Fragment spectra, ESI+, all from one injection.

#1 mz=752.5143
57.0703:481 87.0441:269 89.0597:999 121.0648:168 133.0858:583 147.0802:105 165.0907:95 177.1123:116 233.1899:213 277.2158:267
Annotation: [M+NH4]+ of C38H70O13, probably CC(C)(C)CC(C)(C)c1ccc(OCCOCCOCCOCCOCCOCCOCCOCCOCCOCCOCCOCCO)cc1. Likely class: Benzene and substituted derivatives. (p = 0.75). Elutes at 6.4 min.
Chance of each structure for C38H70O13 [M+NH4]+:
  CC(C)(C)CC(C)(C)c1ccc(OCCOCCOCCOCCOCCOCCOCCOCCOCCOCCOCCOCCO)cc1: 0.75
  CCCCCCCCc1ccc(OCCOCCOCCOCCOCCOCCOCCOCCOCCOCCOCCOCCO)cc1: 0.04
  not listed: 0.21
Annotated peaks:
  m/z 277.2158 C18H29O2+ (piece *CCOCCOc1ccc(C(C)(C)CC(C)(C)C)cc1)
  m/z 233.1899 C16H25O+ (piece *CCOc1ccc(C(C)(C)CC(C)(C)C)cc1)
  m/z 177.1123 C8H17O4+ (piece *CCOCCOCCOCCO)
  m/z 165.0907 C10H13O2+
  m/z 147.0802 C10H11O+
  m/z 133.0858 C6H13O3+ (piece *CCOCCOCCO)
  m/z 121.0648 C8H9O+
  m/z 89.0597 C4H9O2+ (piece *CCOCCO)
  m/z 87.0441 C4H7O2+
  m/z 57.0703 C4H9+ (piece *C(C)(C)C)

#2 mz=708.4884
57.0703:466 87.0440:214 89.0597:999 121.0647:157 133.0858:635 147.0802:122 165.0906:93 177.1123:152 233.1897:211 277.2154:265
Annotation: [M+NH4]+ of C36H66O12, probably Octoxynol-11, CC(C)(C)CC(C)(C)c1ccc(OCCOCCOCCOCCOCCOCCOCCOCCOCCOCCOCCO)cc1. Likely class: Benzene and substituted derivatives. (p = 0.76). Elutes at 6.4 min.
Chance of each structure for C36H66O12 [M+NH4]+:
  Octoxynol-11, CC(C)(C)CC(C)(C)c1ccc(OCCOCCOCCOCCOCCOCCOCCOCCOCCOCCOCCO)cc1: 0.76
  CCCCCCCCc1ccc(OCCOCCOCCOCCOCCOCCOCCOCCOCCOCCOCCO)cc1: 0.03
  not listed: 0.21
Annotated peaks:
  m/z 277.2154 C18H29O2+ (piece *CCOCCOc1ccc(C(C)(C)CC(C)(C)C)cc1)
  m/z 233.1897 C16H25O+ (piece *CCOc1ccc(C(C)(C)CC(C)(C)C)cc1)
  m/z 177.1123 C8H17O4+ (piece *CCOCCOCCOCCO)
  m/z 165.0906 C10H13O2+
  m/z 147.0802 C10H11O+
  m/z 133.0858 C6H13O3+ (piece *CCOCCOCCO)
  m/z 121.0647 C8H9O+
  m/z 89.0597 C4H9O2+ (piece *CCOCCO)
  m/z 87.0440 C4H7O2+
  m/z 57.0703 C4H9+ (piece *C(C)(C)C)

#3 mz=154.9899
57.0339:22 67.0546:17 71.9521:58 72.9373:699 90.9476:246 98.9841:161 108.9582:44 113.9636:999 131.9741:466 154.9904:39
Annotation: Likely inorganic or metal-containing ion. (p = 0.80). Elutes at 6.4 min.

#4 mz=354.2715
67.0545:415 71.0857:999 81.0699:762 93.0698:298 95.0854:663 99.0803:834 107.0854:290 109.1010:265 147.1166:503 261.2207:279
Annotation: Best ion formula, uncertain: C21H37O4+. What was isolated is the M+1 isotope of that ion. (p = 0.85). Elutes at 6.4 min.

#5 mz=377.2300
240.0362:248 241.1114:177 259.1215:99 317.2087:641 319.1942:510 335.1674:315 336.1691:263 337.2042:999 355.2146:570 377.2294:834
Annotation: Mass differences fit C2H4O2 to 317.2087. Elutes at 6.5 min.

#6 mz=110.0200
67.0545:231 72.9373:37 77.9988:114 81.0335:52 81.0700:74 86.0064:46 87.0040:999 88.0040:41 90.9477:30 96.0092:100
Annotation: No annotation. Elutes at 6.5 min.

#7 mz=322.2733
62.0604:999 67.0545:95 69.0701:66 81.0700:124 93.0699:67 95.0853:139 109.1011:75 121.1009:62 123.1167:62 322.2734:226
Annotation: A weak lead: NAE 18:3, C20H35NO2, [M+H]+. (p = 0.96). Elutes at 6.6 min.
Annotated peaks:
  m/z 322.2734 C20H36NO2+ precursor
  m/z 123.1167 C9H15+
  m/z 121.1009 C9H13+
  m/z 109.1011 C8H13+
  m/z 95.0853 C7H11+
  m/z 93.0699 C7H9+
  m/z 81.0700 C6H9+
  m/z 69.0701 C5H9+
  m/z 67.0545 C5H7+
  m/z 62.0604 C2H8NO+

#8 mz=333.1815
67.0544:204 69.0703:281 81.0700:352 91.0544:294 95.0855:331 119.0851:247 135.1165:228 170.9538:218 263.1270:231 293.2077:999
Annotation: Best ion formula, uncertain: C18H30KO3+. Another ion of the same compound would help confirm this. (p = 0.52). Elutes at 6.6 min.
Annotated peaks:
  m/z 135.1165 C10H15+
  m/z 119.0851 C9H11+
  m/z 95.0855 C7H11+
  m/z 91.0544 C7H7+
  m/z 81.0700 C6H9+
  m/z 69.0703 C5H9+
  m/z 67.0544 C5H7+

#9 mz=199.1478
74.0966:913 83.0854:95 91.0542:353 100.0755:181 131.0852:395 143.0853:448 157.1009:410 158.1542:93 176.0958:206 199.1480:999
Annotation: Best ion formula, uncertain: C15H19+. (p = 0.64). Elutes at 6.6 min.
Annotated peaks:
  m/z 199.1480 C15H19+ precursor
  m/z 157.1009 C12H13+ (C3H6 lost)
  m/z 143.0853 C11H11+ (C4H8 lost)
  m/z 131.0852 C10H11+ (C5H8 lost)
  m/z 91.0542 C7H7+
  m/z 83.0854 C6H11+

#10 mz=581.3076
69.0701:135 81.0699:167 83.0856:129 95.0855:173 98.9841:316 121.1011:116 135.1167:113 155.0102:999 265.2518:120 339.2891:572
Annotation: A weak lead: LPI 18:1, C27H51O12P, [M+H-H2O]+. (p = 0.54). Elutes at 6.2 min.
Annotated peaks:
  m/z 339.2891 C21H39O3+
  m/z 265.2518 C18H33O+
  m/z 155.0102 C3H8O5P+
  m/z 135.1167 C10H15+
  m/z 121.1011 C9H13+
  m/z 98.9841 H4O4P+
  m/z 95.0855 C7H11+
  m/z 83.0856 C6H11+
  m/z 81.0699 C6H9+
  m/z 69.0701 C5H9+

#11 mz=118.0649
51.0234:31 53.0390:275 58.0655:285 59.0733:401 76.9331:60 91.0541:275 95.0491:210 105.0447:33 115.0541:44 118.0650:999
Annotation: The ion is C8H8N+. Elutes at 6.5 min.

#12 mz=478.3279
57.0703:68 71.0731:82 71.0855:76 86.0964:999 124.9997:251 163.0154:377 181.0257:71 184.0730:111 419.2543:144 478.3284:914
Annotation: Probably LPC 16:0, C24H50NO7P, as [M+H-H2O]+. (p = 0.82). Elutes at 6.3 min.
Annotated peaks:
  m/z 478.3284 C24H49NO6P+ precursor
  m/z 419.2543 C21H40O6P+ (C3H9N lost)
  m/z 184.0730 C5H15NO4P+
  m/z 181.0257 C5H10O5P+
  m/z 163.0154 C5H8O4P+
  m/z 124.9997 C2H6O4P+
  m/z 86.0964 C5H12N+
  m/z 71.0855 C5H11+
  m/z 57.0703 C4H9+

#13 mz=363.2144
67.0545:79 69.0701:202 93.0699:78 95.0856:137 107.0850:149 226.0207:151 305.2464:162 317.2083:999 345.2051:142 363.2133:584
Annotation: Mass differences fit H2O to 345.2051, CH2O2 to 317.2083. Small ions: 107.0850 C8H11+, 95.0856 C7H11+, 93.0699 C7H9+, 69.0701 C5H9+, 67.0545 C5H7+. Ranked ion formulas (unconfirmed): C19H32NaO5+, score 0.13. Elutes at 6.4 min.

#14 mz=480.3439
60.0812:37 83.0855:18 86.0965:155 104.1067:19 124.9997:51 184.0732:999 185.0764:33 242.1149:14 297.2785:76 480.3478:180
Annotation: Likely formula C24H50NO6P ([M+H]+, ion C24H51NO6P+). Likely class: Glycerophospholipids. (p = 0.85). Elutes at 6.6 min.
Annotated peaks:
  m/z 480.3478 C24H51NO6P+ precursor
  m/z 297.2785 C19H37O2+
  m/z 184.0732 C5H15NO4P+
  m/z 124.9997 C2H6O4P+
  m/z 86.0965 C5H12N+

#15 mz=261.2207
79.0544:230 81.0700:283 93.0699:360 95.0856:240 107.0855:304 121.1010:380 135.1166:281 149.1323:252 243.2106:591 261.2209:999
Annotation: A weak lead: FA 18:3, C18H30O2, [M+H-H2O]+. (p = 0.54). Elutes at 6.2 min.
Annotated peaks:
  m/z 261.2209 C18H29O+ precursor
  m/z 243.2106 C18H27+ (H2O lost)
  m/z 149.1323 C11H17+
  m/z 135.1166 C10H15+
  m/z 121.1010 C9H13+
  m/z 107.0855 C8H11+
  m/z 95.0856 C7H11+
  m/z 93.0699 C7H9+
  m/z 81.0700 C6H9+
  m/z 79.0544 C6H7+

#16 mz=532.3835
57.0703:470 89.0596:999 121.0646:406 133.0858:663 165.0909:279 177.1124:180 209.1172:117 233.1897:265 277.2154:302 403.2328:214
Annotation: [M+NH4]+ of C28H50O8, probably CC(C)(C)CC(C)(C)c1ccc(OCCOCCOCCOCCOCCOCCOCCO)cc1. Likely class: Benzene and substituted derivatives. (p = 0.77). Elutes at 6.5 min.
Chance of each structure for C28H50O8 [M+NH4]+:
  CC(C)(C)CC(C)(C)c1ccc(OCCOCCOCCOCCOCCOCCOCCO)cc1: 0.77
  not listed: 0.23
Annotated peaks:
  m/z 403.2328 C20H35O8+ (piece *c1ccc(OCCOCCOCCOCCOCCOCCOCCO)cc1)
  m/z 277.2154 C18H29O2+ (piece *CCOCCOc1ccc(C(C)(C)CC(C)(C)C)cc1)
  m/z 233.1897 C16H25O+ (piece *CCOc1ccc(C(C)(C)CC(C)(C)C)cc1)
  m/z 209.1172 C12H17O3+
  m/z 165.0909 C10H13O2+
  m/z 121.0646 C8H9O+
  m/z 57.0703 C4H9+ (piece *C(C)(C)C)

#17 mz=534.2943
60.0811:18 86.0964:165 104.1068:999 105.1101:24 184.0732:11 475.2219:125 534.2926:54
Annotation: Probably LPC 16:0, C24H50NO7P, as [M+K]+. (p = 0.83). Elutes at 6.3 min.
Annotated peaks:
  m/z 534.2926 C24H50KNO7P+ precursor
  m/z 475.2219 C21H41KO7P+ (C3H9N lost)
  m/z 104.1068 C5H14NO+
  m/z 86.0964 C5H12N+

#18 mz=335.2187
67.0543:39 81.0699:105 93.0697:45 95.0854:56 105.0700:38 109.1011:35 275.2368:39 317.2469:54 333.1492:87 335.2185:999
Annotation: Likely formula C18H32O4 ([M+Na]+, ion C18H32NaO4+). This scan alone may not settle the call. (p = 0.71). Elutes at 6.6 min.
Annotated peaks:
  m/z 335.2185 C18H32NaO4+ precursor
  m/z 109.1011 C8H13+
  m/z 105.0700 C8H9+
  m/z 95.0854 C7H11+
  m/z 93.0697 C7H9+
  m/z 81.0699 C6H9+
  m/z 67.0543 C5H7+

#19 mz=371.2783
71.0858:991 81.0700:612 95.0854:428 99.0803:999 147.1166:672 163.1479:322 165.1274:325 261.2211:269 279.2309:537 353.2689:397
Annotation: Probably MG 18:2;O, C21H38O5, as [M+H]+. (p = 0.71). Elutes at 6.4 min.
Annotated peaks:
  m/z 353.2689 C21H37O4+ (H2O lost)
  m/z 279.2309 C18H31O2+ (C3H8O3 lost)
  m/z 261.2211 C18H29O+
  m/z 165.1274 C11H17O+
  m/z 163.1479 C12H19+
  m/z 147.1166 C11H15+
  m/z 99.0803 C6H11O+
  m/z 95.0854 C7H11+
  m/z 81.0700 C6H9+
  m/z 71.0858 C5H11+

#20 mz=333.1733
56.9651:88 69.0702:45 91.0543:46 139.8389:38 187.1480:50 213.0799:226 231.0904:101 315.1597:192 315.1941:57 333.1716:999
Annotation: Small ions: 91.0543 C7H7+, 69.0702 C5H9+. Often a marker: 91.0543 (benzyl or tropylium); isomers are possible. Elutes at 6.5 min.

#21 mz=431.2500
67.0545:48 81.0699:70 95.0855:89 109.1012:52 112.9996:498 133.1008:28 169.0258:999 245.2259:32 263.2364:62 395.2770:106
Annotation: Small ions: 109.1012 C8H13+, 95.0855 C7H11+, 81.0699 C6H9+. Elutes at 6.6 min.

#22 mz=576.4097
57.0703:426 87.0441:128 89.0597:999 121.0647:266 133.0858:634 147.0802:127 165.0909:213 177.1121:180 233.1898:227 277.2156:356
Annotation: [M+NH4]+ of C30H54O9; best candidate, uncertain: Anapoe-X-114, CC(C)(C)CC(C)(C)c1ccc(OCCOCCOCCOCCOCCOCCOCCOCCO)cc1. (p = 0.54). Elutes at 6.5 min.
Chance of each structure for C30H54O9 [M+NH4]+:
  Anapoe-X-114, CC(C)(C)CC(C)(C)c1ccc(OCCOCCOCCOCCOCCOCCOCCOCCO)cc1: 0.54
  CCCCCCCCc1ccc(OCCOCCOCCOCCOCCOCCOCCOCCO)cc1: 0.11
  not listed: 0.35
Annotated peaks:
  m/z 277.2156 C18H29O2+
  m/z 233.1898 C16H25O+
  m/z 177.1121 C8H17O4+
  m/z 165.0909 C10H13O2+
  m/z 147.0802 C10H11O+
  m/z 133.0858 C6H13O3+
  m/z 121.0647 C8H9O+
  m/z 89.0597 C4H9O2+
  m/z 87.0441 C4H7O2+
  m/z 57.0703 C4H9+

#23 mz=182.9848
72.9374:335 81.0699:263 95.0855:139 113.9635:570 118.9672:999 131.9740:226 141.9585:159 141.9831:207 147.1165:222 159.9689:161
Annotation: Likely inorganic or metal-containing ion. (p = 0.80). Elutes at 6.5 min.

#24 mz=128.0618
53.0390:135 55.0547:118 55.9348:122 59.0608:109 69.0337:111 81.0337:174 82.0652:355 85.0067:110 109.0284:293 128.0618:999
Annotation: Small ions: 53.0390 C4H5+. Elutes at 6.6 min.

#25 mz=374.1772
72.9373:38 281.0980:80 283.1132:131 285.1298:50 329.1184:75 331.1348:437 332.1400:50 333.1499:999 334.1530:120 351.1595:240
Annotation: Likely metal adduct ion. (p = 0.58). Elutes at 6.4 min.

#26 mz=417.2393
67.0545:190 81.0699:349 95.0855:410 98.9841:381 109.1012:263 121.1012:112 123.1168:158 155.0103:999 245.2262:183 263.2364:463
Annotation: Best ion formula, uncertain: C23H38KO4+. Another ion of the same compound would help confirm this. (p = 0.70). Elutes at 6.4 min.
Annotated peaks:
  m/z 263.2364 C18H31O+
  m/z 245.2262 C18H29+
  m/z 155.0103 C5H8KO3+
  m/z 123.1168 C9H15+
  m/z 121.1012 C9H13+
  m/z 109.1012 C8H13+
  m/z 98.9841 C2H4KO2+
  m/z 95.0855 C7H11+
  m/z 81.0699 C6H9+
  m/z 67.0545 C5H7+

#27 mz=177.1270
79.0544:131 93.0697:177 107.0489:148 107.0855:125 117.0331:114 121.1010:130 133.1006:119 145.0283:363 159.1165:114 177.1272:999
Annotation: The ion is C12H17O+. (p = 1.00). Elutes at 6.2 min.
Annotated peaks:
  m/z 177.1272 C12H17O+ precursor
  m/z 159.1165 C12H15+ (H2O lost)
  m/z 133.1006 C10H13+ (C2H4O lost)
  m/z 121.1010 C9H13+ (C3H4O lost)
  m/z 107.0855 C8H11+ (C4H6O lost)
  m/z 107.0489 C7H7O+ (C5H10 lost)
  m/z 93.0697 C7H9+ (C5H8O lost)
  m/z 79.0544 C6H7+ (C6H10O lost)

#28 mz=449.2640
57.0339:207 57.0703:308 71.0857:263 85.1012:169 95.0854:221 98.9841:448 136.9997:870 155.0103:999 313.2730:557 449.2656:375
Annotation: Small ions: 95.0854 C7H11+, 85.1012 C6H13+, 71.0857 C5H11+, 57.0703 C4H9+, 57.0339 C3H5O+. Elutes at 6.4 min.

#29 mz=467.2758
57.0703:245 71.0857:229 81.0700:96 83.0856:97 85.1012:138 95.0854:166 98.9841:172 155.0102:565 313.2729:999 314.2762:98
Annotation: Best ion formula, uncertain: C22H44O8P+. Likely class: Glycerophospholipids. (p = 0.68). Elutes at 6.4 min.
Annotated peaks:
  m/z 313.2729 C19H37O3+
  m/z 155.0102 C3H8O5P+
  m/z 98.9841 H4O4P+
  m/z 95.0854 C7H11+
  m/z 85.1012 C6H13+
  m/z 83.0856 C6H11+
  m/z 81.0700 C6H9+
  m/z 71.0857 C5H11+
  m/z 57.0703 C4H9+

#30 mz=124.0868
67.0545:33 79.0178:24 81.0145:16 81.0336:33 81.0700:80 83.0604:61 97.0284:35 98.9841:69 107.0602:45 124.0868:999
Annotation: The ion is C6H10N3+. Elutes at 6.2 min.

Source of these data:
Source given for the study: C57BL/6N
Acquired on: Q Exactive
Study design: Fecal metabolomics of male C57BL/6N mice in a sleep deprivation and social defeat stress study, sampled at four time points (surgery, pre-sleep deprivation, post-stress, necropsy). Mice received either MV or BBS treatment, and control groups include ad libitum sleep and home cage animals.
Sample metadata: latitude and longitude as deposited: 42.06 N, 87.67 W; material: control food; extract: methanol-water (1:1); method: C18 reverse phase, positive mode, Q Exactive; time: pre sleep deprivation
Project: ONR Primary - Stool
Tags: sleep, GNPS, ONR, Stool, Metabolomics
